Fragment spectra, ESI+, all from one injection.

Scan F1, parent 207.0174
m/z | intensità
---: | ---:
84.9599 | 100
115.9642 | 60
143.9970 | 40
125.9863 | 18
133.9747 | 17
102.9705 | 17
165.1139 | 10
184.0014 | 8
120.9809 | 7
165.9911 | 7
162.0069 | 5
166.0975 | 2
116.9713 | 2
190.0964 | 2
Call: Reads as inorganic or metal-containing ion. Eluted at 14.4 min.

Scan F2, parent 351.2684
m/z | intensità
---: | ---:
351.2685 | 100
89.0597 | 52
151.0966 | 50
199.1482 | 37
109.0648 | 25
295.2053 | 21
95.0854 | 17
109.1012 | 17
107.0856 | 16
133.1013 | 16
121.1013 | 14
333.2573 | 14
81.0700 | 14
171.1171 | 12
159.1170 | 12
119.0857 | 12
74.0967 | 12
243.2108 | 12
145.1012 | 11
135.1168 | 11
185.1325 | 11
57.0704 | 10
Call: Ion formula probably C25H35O+. Eluted at 14.4 min.
Peaks:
m/z 57.0704 C4H9+
m/z 81.0700 C6H9+
m/z 95.0854 C7H11+
m/z 107.0856 C8H11+
m/z 109.0648 C7H9O+
m/z 109.1012 C8H13+
m/z 119.0857 C9H11+
m/z 121.1013 C9H13+
m/z 133.1013 C10H13+
m/z 135.1168 C10H15+
m/z 145.1012 C11H13+
m/z 159.1170 C12H15+
m/z 171.1171 C13H15+
m/z 185.1325 C14H17+
m/z 199.1482 C15H19+
m/z 243.2108 C18H27+
m/z 295.2053 C21H27O+
m/z 333.2573 C25H33+
m/z 351.2685 C25H35O+ (precursor)

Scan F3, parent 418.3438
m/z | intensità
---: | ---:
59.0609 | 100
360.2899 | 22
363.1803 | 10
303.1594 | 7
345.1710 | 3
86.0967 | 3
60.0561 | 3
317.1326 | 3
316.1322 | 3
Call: Formula candidates: C25H44N3O2+, score 0.16. Small ions: 59.0609 C2H7N2+. Eluted at 14.4 min.

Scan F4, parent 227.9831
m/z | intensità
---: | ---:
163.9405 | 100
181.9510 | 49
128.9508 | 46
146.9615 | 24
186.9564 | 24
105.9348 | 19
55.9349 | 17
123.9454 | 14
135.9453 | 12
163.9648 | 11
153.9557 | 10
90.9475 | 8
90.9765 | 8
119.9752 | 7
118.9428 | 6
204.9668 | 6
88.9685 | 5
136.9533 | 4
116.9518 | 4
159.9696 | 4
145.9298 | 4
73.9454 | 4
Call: Reads as inorganic or metal-containing ion. Eluted at 14.4 min.

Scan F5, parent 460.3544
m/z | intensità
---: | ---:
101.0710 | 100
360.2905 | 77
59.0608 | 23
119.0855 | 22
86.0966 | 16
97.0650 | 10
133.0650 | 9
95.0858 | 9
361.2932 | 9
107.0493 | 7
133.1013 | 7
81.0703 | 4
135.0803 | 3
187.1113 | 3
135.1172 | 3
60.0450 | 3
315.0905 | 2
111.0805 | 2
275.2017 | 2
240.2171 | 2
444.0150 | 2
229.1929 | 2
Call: Formula candidates: C27H46N3O3+, score 0.12. Small ions: 133.1013 C10H13+, 119.0855 C9H11+, 107.0493 C7H7O+, 101.0710 C4H9N2O+, 97.0650 C6H9O+, 95.0858 C7H11+, 86.0966 C5H12N+, 59.0608 C2H7N2+. Eluted at 14.4 min.

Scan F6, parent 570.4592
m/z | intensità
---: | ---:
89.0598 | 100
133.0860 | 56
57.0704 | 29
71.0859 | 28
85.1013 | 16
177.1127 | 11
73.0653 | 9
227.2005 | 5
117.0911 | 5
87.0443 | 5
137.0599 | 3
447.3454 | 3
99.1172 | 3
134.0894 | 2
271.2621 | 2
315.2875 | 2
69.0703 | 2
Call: [M+NH4]+ of C29H60O9; a weak lead is CCCCCCCCCCCCCOCCOCCOCCOCCOCCOCCOCCOCCO or something close to it. Class: Organooxygen compounds. Eluted at 14.4 min.
Peaks:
m/z 57.0704 C4H9+
m/z 71.0859 C5H11+
m/z 73.0653 C4H9O+
m/z 85.1013 C6H13+
m/z 87.0443 C4H7O2+
m/z 89.0598 C4H9O2+
m/z 117.0911 C6H13O2+
m/z 133.0860 C6H13O3+
m/z 177.1127 C8H17O4+
m/z 227.2005 C14H27O2+
Structure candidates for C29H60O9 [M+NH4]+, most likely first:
41% CCCCCCCCCCCCCOCCOCCOCCOCCOCCOCCOCCOCCO
10% CC(C)CCCCCCCCCCOCCOCCOCCOCCOCCOCCOCCOCCO
49% something else

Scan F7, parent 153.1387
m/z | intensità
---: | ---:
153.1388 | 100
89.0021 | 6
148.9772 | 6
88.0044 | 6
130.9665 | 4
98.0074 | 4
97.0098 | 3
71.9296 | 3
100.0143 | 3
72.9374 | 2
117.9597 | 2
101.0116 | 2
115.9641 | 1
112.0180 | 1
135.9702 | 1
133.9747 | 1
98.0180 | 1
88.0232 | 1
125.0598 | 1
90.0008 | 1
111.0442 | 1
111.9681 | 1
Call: Ion formula probably C9H17N2+. This ion alone may not settle the call. Eluted at 14.4 min.

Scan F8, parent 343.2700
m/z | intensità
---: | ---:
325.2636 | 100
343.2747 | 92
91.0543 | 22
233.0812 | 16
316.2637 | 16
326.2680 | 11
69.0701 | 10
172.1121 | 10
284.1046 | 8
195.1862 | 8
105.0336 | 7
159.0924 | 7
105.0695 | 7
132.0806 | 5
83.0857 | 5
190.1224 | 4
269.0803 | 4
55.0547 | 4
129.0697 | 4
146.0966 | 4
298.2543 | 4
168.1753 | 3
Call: Small ions: 105.0695 C8H9+, 91.0543 C7H7+, 69.0701 C5H9+. Eluted at 14.5 min.

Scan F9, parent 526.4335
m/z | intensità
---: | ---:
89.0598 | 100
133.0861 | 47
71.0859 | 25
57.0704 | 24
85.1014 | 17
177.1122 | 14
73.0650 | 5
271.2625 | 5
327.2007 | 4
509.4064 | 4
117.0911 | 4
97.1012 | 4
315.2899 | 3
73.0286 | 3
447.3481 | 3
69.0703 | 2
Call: [M+NH4]+ of C27H56O8; a weak lead is CCCCCCCCCCCCCOCCOCCOCCOCCOCCOCCOCCO or something close to it. Eluted at 14.5 min.
Peaks:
m/z 57.0704 C4H9+
m/z 71.0859 C5H11+
m/z 73.0650 C4H9O+
m/z 85.1014 C6H13+
m/z 97.1012 C7H13+
m/z 117.0911 C6H13O2+
m/z 271.2625 C17H35O2+
m/z 327.2007 C14H31O8+
m/z 509.4064 C27H57O8+
Structure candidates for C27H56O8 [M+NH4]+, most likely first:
69% CCCCCCCCCCCCCOCCOCCOCCOCCOCCOCCOCCO
4% CC(C)CCCCCCCCCCOCCOCCOCCOCCOCCOCCOCCO
27% something else

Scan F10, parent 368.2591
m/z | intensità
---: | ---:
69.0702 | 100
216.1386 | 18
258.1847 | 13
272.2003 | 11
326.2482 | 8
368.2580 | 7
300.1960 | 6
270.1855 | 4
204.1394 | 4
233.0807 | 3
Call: Ion formula probably C24H34NO2+. Eluted at 14.5 min.
Peaks:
m/z 69.0702 C5H9+
m/z 216.1386 C14H18NO+
m/z 258.1847 C17H24NO+
m/z 270.1855 C18H24NO+
m/z 272.2003 C18H26NO+
m/z 300.1960 C19H26NO2+
m/z 326.2482 C22H32NO+
m/z 368.2580 C24H34NO2+ (precursor)

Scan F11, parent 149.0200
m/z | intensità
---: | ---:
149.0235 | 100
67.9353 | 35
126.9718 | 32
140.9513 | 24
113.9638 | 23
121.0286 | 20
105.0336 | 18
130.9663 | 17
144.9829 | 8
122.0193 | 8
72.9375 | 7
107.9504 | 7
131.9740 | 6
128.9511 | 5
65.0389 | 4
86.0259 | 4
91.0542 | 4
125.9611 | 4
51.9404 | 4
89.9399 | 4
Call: Reads as inorganic or metal-containing ion. Eluted at 14.5 min.

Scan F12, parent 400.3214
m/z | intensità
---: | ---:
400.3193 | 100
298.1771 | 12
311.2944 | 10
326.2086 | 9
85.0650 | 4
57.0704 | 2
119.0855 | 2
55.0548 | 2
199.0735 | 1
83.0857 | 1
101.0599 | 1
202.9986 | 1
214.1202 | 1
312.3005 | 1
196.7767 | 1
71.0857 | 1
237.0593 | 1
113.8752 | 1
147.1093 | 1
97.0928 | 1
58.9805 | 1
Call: Small ions: 119.0855 C9H11+, 101.0599 C5H9O2+, 85.0650 C5H9O+, 83.0857 C6H11+, 71.0857 C5H11+, 57.0704 C4H9+, 55.0548 C4H7+. Eluted at 14.6 min.

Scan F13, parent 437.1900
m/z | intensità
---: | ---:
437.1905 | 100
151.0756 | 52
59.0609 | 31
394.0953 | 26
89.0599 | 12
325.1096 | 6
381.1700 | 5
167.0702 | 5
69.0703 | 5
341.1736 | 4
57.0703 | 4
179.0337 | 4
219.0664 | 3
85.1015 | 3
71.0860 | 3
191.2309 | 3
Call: Small ions: 89.0599 C4H9O2+, 85.1015 C6H13+, 71.0860 C5H11+, 69.0703 C5H9+, 59.0609 C2H7N2+, 57.0703 C4H9+. Eluted at 14.6 min.

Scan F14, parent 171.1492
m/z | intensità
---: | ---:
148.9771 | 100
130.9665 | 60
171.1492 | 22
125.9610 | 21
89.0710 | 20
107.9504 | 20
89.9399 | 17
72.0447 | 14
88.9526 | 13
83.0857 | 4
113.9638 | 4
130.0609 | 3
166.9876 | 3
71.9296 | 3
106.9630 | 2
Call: Ion formula probably C9H19N2O+. Much of the strong signal is not assigned to this ion. Eluted at 14.6 min.

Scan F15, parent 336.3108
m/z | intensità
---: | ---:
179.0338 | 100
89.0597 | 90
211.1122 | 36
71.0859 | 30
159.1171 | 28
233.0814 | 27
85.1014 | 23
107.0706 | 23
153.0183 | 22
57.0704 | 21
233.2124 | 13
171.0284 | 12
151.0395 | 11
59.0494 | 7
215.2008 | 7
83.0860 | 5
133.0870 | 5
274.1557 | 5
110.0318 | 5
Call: Ion formula probably C18H42NO4+. Eluted at 14.6 min.

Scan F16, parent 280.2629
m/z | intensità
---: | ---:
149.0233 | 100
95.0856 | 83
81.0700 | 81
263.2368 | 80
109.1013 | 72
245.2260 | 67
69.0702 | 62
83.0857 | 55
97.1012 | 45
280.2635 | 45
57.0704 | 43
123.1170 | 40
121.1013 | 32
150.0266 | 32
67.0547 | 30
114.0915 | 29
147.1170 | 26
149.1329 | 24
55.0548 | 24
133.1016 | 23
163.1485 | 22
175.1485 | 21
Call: The ion is C18H34NO+. Eluted at 14.6 min.
Peaks:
m/z 55.0548 C4H7+
m/z 57.0704 C4H9+
m/z 67.0547 C5H7+
m/z 69.0702 C5H9+
m/z 81.0700 C6H9+
m/z 83.0857 C6H11+
m/z 95.0856 C7H11+
m/z 97.1012 C7H13+
m/z 109.1013 C8H13+
m/z 114.0915 C6H12NO+
m/z 121.1013 C9H13+
m/z 123.1170 C9H15+
m/z 133.1016 C10H13+
m/z 147.1170 C11H15+
m/z 149.1329 C11H17+
m/z 163.1485 C12H19+
m/z 245.2260 C18H29+
m/z 263.2368 C18H31O+
m/z 280.2635 C18H34NO+ (precursor)

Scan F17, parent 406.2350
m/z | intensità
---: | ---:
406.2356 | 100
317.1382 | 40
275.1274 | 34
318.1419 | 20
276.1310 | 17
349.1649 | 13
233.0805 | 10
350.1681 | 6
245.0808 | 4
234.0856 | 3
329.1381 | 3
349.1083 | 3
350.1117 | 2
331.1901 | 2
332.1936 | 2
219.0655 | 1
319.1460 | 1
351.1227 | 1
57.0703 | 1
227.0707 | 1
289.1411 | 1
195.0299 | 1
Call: [M+Na]+ of C24H33NO3; a weak lead is guineensine, CC(C)CNC(=O)C=CC=CCCCCCCC=Cc1ccc2c(c1)OCO2 or something close to it. Class: Benzodioxoles. This ion alone may not settle the call. Eluted at 14.6 min.
Peaks:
m/z 233.0805 C14H12NNaO+•
m/z 275.1274 C17H18NNaO+•
m/z 349.1649 C20H24NNaO3+•
m/z 406.2356 C24H33NNaO3+ (precursor)

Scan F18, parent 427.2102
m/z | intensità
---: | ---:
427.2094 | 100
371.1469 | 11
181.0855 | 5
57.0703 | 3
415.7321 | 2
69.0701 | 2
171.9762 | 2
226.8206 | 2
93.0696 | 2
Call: Ion formula probably C23H32NaO6+. This ion alone may not settle the call. Eluted at 14.6 min.
Peaks:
m/z 57.0703 C4H9+
m/z 69.0701 C5H9+
m/z 93.0696 C7H9+
m/z 181.0855 C10H13O3+
m/z 371.1469 C19H24NaO6+
m/z 427.2094 C23H32NaO6+ (precursor)

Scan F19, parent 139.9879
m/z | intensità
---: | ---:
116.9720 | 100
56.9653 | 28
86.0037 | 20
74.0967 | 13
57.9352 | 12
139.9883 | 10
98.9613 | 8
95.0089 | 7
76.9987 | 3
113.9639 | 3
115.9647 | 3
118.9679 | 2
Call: Reads as inorganic or metal-containing ion. Eluted at 14.7 min.

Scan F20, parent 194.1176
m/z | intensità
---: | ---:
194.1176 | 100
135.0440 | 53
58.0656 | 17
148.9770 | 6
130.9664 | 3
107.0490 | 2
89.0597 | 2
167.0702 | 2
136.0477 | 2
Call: Tentatively (4-carboxyphenyl)methyl-trimethylazanium, C[N+](C)(C)Cc1ccc(C(=O)O)cc1 (C11H16NO2, [M]+). Eluted at 14.7 min.
Peaks:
m/z 58.0656 C3H8N+
m/z 107.0490 C7H7O+
m/z 135.0440 C8H7O2+
m/z 194.1176 C11H16NO2+ (precursor)
Structure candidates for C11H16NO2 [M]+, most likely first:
56% (4-carboxyphenyl)methyl-trimethylazanium, C[N+](C)(C)Cc1ccc(C(=O)O)cc1
6% (3-carboxyphenyl)methyl-trimethylazanium, C[N+](C)(C)Cc1cccc(C(=O)O)c1
38% something else

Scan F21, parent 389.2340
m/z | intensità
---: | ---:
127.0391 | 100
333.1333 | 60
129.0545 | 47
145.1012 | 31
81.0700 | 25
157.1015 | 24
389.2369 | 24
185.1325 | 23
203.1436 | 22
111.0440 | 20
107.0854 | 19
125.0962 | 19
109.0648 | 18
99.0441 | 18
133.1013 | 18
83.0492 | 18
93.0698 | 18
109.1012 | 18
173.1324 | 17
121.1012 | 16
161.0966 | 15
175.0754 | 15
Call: Ion formula probably C23H33O5+. Eluted at 14.7 min.
Peaks:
m/z 81.0700 C6H9+
m/z 83.0492 C5H7O+
m/z 93.0698 C7H9+
m/z 99.0441 C5H7O2+
m/z 107.0854 C8H11+
m/z 109.0648 C7H9O+
m/z 109.1012 C8H13+
m/z 111.0440 C6H7O2+
m/z 121.1012 C9H13+
m/z 125.0962 C8H13O+
m/z 127.0391 C6H7O3+
m/z 129.0545 C6H9O3+
m/z 133.1013 C10H13+
m/z 145.1012 C11H13+
m/z 157.1015 C12H13+
m/z 161.0966 C11H13O+
m/z 173.1324 C13H17+
m/z 175.0754 C11H11O2+
m/z 185.1325 C14H17+
m/z 203.1436 C14H19O+
m/z 389.2369 C23H33O5+ (precursor)

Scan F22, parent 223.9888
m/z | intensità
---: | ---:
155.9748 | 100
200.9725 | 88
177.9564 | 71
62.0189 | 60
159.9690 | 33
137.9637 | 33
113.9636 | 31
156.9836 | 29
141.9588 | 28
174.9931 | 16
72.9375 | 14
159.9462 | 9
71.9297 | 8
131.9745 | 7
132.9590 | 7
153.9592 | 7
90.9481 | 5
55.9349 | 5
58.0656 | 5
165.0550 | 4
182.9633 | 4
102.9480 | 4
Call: Reads as inorganic or metal-containing ion. Eluted at 14.7 min.

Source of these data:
Mass spectrometer: Q-Exactive plus
Preparation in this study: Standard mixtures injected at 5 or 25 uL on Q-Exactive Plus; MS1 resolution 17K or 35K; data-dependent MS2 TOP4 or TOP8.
Material: NIH standard mixture
Dose: concentration level 1
Run type: standard
Method: MS1 resolution 17K, TOP8
Study: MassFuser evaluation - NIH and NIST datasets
